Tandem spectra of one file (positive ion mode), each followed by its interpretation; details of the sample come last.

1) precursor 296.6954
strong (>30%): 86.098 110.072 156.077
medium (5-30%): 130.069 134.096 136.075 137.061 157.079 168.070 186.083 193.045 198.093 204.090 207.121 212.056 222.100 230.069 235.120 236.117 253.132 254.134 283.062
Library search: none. No confident formula. Observed at 225 s.

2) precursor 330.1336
strong (>30%): 107.050 [C7H7O+] 165.018 [C8H5O4+] 179.034 [C9H7O4+] 285.077 [C16H13O5+ (C2H7N lost)]
medium (5-30%): 86.095 110.071 120.080 121.065 [C8H9O+] 129.104 166.021 173.129 180.036 183.029 [C8H7O5+] 286.079 298.174
weak (<5%): 166.087 [C9H12NO2+] 222.110 225.075 251.109 259.114 283.060 314.164
Best ion formula, uncertain: C18H20NO5+. Confidence 0.67. Observed at 229 s.

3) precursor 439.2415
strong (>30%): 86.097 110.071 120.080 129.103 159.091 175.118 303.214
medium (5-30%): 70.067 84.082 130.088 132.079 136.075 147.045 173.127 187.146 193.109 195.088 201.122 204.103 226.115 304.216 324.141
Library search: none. No confident formula. Fragments with one fitting formula: 129.103 C6H13N2O+, 120.080 C8H10N+, 110.071 C5H8N3+, 86.097 C5H12N+, 84.082 C5H10N+. Possible markers: 120.080 (phenylalanine immonium), 110.071 (histidine immonium), 86.097 (leucine or isoleucine immonium). Observed at 231 s.

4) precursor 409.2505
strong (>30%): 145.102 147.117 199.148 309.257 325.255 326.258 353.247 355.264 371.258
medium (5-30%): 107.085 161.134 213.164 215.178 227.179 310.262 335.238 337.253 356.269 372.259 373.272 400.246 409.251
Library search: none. No confident formula. Fragments with one fitting formula: 147.117 C11H15+, 145.102 C11H13+, 107.085 C8H11+. Observed at 371 s.

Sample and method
Organism: Mus musculus
Acquired on: maXis
Preparation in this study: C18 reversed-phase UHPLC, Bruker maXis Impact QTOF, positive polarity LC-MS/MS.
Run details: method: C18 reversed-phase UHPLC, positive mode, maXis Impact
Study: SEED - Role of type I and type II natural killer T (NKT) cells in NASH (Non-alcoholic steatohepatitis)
